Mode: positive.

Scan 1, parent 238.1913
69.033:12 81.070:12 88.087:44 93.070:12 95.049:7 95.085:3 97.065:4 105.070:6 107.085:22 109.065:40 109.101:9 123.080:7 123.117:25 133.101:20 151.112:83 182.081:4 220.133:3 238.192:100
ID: Candidate ion formulas, none certain: C13H24N3O+ (87% of fragment height). If right, neutral C13H23N3O, [M+H]+. Under C13H24N3O+: fragments: 151.112 C10H15O+, 133.101 C10H13+, 123.117 C9H15+, 123.080 C8H11O+, 109.101 C8H13+, 109.065 C7H9O+, 107.085 C8H11+, 105.070 C8H9+, 97.065 C6H9O+, 95.049 C6H7O+, 93.070 C7H9+, 88.087 C3H10N3+, 81.070 C6H9+, 69.033 C4H5O+. tR 5.9 min.

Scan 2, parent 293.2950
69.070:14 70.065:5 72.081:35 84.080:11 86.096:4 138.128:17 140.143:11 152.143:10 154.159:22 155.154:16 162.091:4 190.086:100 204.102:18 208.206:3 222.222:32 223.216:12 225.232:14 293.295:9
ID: The ion is C19H37N2+. Confidence 0.99. tR 6.0 min.
Annotated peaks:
  m/z 293.295 precursor
  m/z 225.232 C14H29N2+ (loss of C5H8)
  m/z 223.216 C14H27N2+ (loss of C5H10)
  m/z 222.222 C15H28N+ (loss of C4H9N)
  m/z 155.154 C9H19N2+ (loss of C10H18)
  m/z 154.159 C10H20N+ (loss of C9H17N)
  m/z 152.143 C10H18N+ (loss of C9H19N)
  m/z 140.143 C9H18N+ (loss of C10H19N)
  m/z 138.128 C9H16N+ (loss of C10H21N)
  m/z 86.096 C5H12N+
  m/z 84.080 C5H10N+
  m/z 72.081 C4H10N+
  m/z 70.065 C4H8N+
  m/z 69.070 C5H9+

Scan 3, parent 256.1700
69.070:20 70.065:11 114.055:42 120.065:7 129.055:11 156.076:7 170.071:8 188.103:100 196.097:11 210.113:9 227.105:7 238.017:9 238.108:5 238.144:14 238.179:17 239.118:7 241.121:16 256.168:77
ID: Low-mass fragments fit 70.065 C4H8N+, 69.070 C5H9+. tR 4.9 min.

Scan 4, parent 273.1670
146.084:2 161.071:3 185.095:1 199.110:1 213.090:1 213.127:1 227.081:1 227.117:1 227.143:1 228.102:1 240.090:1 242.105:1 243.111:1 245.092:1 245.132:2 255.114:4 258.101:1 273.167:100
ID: The ion is C12H26NaO5+. This ion alone may not settle the call. tR 6.2 min.

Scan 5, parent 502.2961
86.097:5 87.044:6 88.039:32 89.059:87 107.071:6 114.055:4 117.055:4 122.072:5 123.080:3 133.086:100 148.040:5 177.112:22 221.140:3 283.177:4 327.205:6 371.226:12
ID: Low-mass fragments fit 133.086 C6H13O3+, 107.071 C4H11O3+, 89.059 C4H9O2+, 88.039 C3H6NO2+, 87.044 C4H7O2+. Possible markers: 133.086 (polyethylene glycol unit), 89.059 (polyethylene glycol unit). tR 5.9 min.

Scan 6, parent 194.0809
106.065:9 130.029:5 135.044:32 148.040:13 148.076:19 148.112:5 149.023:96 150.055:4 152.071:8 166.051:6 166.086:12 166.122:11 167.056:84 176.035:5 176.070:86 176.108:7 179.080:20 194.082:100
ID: C10H12NO3+; most likely C10H11NO3 as [M+H]+. No structure assigned. Confidence 0.86. tR 3.8 min.
Annotated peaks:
  m/z 194.082 precursor
  m/z 176.070 C10H10NO2+ (loss of H2O)
  m/z 166.086 C9H12NO2+ (loss of CO)
  m/z 166.051 C8H8NO3+ (loss of C2H4)
  m/z 152.071 C8H10NO2+ (loss of C2H2O)
  m/z 150.055 C8H8NO2+ (loss of C2H4O)
  m/z 149.023 C8H5O3+ (loss of C2H7N)
  m/z 148.076 C9H10NO+ (loss of CH2O2)
  m/z 148.040 C8H6NO2+ (loss of C2H6O)
  m/z 135.044 C8H7O2+ (loss of C2H5NO)
  m/z 106.065 C7H8N+ (loss of C3H4O3)

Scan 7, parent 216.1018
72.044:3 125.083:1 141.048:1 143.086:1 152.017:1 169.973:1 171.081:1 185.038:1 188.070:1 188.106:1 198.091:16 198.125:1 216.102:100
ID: C13H14NO2+; most likely C13H13NO2 as [M+H]+. No structure assigned. Confidence 0.79. tR 5.8 min.
Annotated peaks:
  m/z 216.102 precursor
  m/z 198.091 C13H12NO+ (loss of H2O)
  m/z 188.106 C12H14NO+ (loss of CO)
  m/z 188.070 C11H10NO2+ (loss of C2H4)
  m/z 171.081 C12H11O+ (loss of CH3NO)
  m/z 143.086 C11H11+ (loss of C2H3NO2)
  m/z 72.044 C3H6NO+ (loss of C10H8O)

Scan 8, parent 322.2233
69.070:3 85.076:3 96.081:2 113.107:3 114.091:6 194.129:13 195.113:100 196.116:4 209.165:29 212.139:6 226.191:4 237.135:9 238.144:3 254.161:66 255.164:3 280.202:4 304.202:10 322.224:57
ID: Ion formula probably C16H28N5O2+. Confidence 0.51. tR 4.7 min.
Annotated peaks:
  m/z 322.224 precursor
  m/z 254.161 C11H20N5O2+ (loss of C5H8)
  m/z 237.135 C11H17N4O2+ (loss of C5H11N)
  m/z 226.191 C12H24N3O+ (loss of C4H4N2O)
  m/z 212.139 C10H18N3O2+ (loss of C6H10N2)
  m/z 209.165 C12H21N2O+ (loss of C4H7N3O)
  m/z 195.113 C10H15N2O2+ (loss of C6H13N3)
  m/z 194.129 C10H16N3O+ (loss of C6H12N2O)
  m/z 114.091 C6H12NO+

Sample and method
Source given for the study: environmental samples
Instrument: Q Exactive
Preparation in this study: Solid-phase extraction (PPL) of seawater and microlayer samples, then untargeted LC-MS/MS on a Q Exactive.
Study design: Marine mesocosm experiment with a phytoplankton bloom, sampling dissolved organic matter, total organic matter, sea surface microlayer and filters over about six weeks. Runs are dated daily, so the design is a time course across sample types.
Extract: solid-phase extraction (PPL)
Setting: seaspray mesocosm
Material: total organic matter
Project: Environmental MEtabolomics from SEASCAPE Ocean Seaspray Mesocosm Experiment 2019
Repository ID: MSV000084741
